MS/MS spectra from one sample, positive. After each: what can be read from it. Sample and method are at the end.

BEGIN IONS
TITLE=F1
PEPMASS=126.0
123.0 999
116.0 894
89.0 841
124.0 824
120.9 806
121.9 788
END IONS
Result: Likely inorganic or metal-containing ion. Confidence 0.65. RT 128 s.

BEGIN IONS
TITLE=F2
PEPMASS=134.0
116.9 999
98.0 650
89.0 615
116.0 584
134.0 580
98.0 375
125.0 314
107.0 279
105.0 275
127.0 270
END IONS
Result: Likely inorganic or metal-containing ion. This scan alone may not settle the call. Confidence 0.74. RT 128 s.

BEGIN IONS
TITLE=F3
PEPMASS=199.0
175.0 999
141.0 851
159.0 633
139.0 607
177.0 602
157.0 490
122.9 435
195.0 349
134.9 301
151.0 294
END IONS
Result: Likely inorganic or metal-containing ion. Confidence 0.80. RT 128 s.

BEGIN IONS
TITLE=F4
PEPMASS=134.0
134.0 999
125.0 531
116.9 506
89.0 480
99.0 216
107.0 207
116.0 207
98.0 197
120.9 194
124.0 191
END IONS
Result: Likely inorganic or metal-containing ion. Confidence 0.80. RT 129 s.

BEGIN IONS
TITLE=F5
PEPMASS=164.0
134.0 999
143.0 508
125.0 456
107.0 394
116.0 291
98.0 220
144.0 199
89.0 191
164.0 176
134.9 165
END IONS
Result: Likely inorganic or metal-containing ion. Confidence 0.80. RT 132 s.

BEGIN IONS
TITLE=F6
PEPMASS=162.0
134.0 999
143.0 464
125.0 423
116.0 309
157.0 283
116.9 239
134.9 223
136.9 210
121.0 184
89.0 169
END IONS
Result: Likely inorganic or metal-containing ion. Confidence 0.80. RT 132 s.

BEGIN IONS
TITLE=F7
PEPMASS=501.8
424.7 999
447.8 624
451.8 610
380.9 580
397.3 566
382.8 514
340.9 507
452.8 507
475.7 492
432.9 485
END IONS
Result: Likely inorganic or metal-containing ion. Confidence 0.65. RT 133 s.

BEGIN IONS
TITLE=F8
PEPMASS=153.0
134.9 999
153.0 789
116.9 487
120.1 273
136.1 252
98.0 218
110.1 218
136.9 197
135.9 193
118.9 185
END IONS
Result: Likely inorganic or metal-containing ion. Confidence 0.80. RT 134 s.

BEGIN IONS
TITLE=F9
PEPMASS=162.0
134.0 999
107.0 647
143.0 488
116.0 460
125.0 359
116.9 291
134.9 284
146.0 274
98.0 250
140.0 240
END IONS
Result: Likely inorganic or metal-containing ion. Confidence 0.80. RT 134 s.

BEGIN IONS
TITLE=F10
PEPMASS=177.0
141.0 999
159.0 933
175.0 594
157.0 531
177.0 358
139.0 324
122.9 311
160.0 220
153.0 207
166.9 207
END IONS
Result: Likely inorganic or metal-containing ion. Confidence 0.65. RT 134 s.

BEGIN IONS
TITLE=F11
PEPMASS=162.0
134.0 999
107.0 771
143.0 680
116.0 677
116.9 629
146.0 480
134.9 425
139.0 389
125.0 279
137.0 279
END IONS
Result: Likely inorganic or metal-containing ion. Confidence 0.80. RT 135 s.

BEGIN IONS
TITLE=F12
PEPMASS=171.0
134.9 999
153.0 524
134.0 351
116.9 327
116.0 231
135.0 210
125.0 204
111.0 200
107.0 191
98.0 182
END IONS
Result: Likely inorganic or metal-containing ion. Confidence 0.80. RT 135 s.

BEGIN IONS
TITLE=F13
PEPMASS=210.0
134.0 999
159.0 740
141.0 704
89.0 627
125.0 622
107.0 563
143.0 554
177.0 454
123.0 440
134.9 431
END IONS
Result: Likely inorganic or metal-containing ion. Confidence 0.65. RT 136 s.

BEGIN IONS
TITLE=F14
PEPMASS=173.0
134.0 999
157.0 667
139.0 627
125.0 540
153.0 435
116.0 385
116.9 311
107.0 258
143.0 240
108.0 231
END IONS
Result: Likely inorganic or metal-containing ion. Confidence 0.65. RT 136 s.

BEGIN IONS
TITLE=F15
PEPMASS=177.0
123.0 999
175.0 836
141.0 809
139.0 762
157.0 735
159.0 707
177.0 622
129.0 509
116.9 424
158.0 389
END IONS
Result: Likely inorganic or metal-containing ion. Confidence 0.80. RT 136 s.

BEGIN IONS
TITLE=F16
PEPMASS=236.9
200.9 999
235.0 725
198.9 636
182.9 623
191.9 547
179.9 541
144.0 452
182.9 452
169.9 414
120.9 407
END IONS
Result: Likely inorganic or metal-containing ion. Confidence 0.65. RT 137 s.

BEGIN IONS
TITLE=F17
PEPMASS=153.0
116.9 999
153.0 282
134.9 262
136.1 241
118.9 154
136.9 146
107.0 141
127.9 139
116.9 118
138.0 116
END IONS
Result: Likely inorganic or metal-containing ion. Confidence 0.65. RT 138 s.

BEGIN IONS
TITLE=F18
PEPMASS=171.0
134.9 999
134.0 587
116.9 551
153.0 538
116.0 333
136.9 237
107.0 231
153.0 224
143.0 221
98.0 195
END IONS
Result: Likely inorganic or metal-containing ion. Confidence 0.80. RT 141 s.

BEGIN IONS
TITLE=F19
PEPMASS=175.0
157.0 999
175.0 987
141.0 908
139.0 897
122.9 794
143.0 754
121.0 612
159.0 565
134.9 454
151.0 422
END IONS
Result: Likely inorganic or metal-containing ion. Confidence 0.80. RT 142 s.

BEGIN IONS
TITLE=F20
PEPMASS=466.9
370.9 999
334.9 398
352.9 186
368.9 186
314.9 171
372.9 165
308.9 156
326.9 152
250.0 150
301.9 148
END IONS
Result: Likely inorganic or metal-containing ion. Confidence 0.65. RT 142 s.

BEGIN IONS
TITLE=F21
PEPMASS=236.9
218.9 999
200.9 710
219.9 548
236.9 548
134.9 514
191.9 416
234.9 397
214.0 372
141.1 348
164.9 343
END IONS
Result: Likely inorganic or metal-containing ion. Confidence 0.65. RT 142 s.

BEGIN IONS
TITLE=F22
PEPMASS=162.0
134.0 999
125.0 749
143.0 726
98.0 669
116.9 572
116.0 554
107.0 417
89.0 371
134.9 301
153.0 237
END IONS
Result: Likely inorganic or metal-containing ion. Confidence 0.80. RT 143 s.

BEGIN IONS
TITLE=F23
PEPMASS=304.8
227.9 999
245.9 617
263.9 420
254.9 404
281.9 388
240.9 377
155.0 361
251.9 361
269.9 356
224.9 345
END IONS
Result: Likely inorganic or metal-containing ion. Confidence 0.65. RT 148 s.

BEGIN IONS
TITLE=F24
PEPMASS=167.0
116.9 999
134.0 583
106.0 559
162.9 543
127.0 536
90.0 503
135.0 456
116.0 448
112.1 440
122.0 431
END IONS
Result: Likely inorganic or metal-containing ion. Confidence 0.65. RT 152 s.

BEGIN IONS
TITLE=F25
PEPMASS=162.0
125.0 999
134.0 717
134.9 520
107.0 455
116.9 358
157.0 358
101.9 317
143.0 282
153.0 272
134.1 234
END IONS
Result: Likely inorganic or metal-containing ion. Confidence 0.80. RT 159 s.

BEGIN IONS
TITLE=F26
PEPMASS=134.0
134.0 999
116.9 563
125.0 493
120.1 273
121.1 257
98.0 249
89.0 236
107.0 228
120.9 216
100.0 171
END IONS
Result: Likely inorganic or metal-containing ion. Confidence 0.80. RT 171 s.

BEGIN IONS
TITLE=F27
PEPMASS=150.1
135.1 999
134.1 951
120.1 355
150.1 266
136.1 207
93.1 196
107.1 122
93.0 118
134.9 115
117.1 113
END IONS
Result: Ion formula probably C10H16N+. This scan alone may not settle the call. Confidence 0.87. RT 172 s.

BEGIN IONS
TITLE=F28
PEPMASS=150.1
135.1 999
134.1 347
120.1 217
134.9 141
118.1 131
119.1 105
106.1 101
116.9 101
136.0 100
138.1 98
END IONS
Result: Ion formula probably C10H16N+. RT 175 s.

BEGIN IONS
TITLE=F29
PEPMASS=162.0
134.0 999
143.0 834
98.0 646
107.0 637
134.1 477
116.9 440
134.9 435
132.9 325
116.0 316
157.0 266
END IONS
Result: Likely inorganic or metal-containing ion. Confidence 0.80. RT 183 s.

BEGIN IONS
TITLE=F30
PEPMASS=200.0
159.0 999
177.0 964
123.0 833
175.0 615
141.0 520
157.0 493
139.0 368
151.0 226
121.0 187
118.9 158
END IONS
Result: Likely inorganic or metal-containing ion. Confidence 0.80. RT 186 s.

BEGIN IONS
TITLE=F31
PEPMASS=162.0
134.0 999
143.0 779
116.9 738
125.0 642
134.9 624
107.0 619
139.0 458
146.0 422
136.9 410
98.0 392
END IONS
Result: Likely inorganic or metal-containing ion. Confidence 0.80. RT 192 s.

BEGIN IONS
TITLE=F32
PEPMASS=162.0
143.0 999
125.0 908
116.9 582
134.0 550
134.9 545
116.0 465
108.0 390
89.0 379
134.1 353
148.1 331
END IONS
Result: Likely inorganic or metal-containing ion. Confidence 0.65. RT 196 s.

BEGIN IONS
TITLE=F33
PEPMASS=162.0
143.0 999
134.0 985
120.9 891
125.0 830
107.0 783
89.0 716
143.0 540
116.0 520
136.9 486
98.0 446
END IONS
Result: Likely inorganic or metal-containing ion. Confidence 0.65. RT 197 s.

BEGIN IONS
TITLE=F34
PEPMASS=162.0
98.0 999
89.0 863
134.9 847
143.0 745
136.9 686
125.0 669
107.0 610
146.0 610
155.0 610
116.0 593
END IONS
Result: Likely inorganic or metal-containing ion. Confidence 0.65. RT 199 s.

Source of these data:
Organism: Homo sapiens
MS platform: maXis
Study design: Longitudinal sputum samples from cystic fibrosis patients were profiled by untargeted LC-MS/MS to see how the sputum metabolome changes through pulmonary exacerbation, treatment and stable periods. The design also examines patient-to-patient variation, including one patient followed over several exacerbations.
This injection: clinical group: cystic fibrosis; method: Bruker maXis qTOF, positive mode, LC-MS/MS; extract: ethyl acetate then methanol; material: sputum
Study: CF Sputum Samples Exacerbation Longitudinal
Tags: cystic fibrosis, sputum
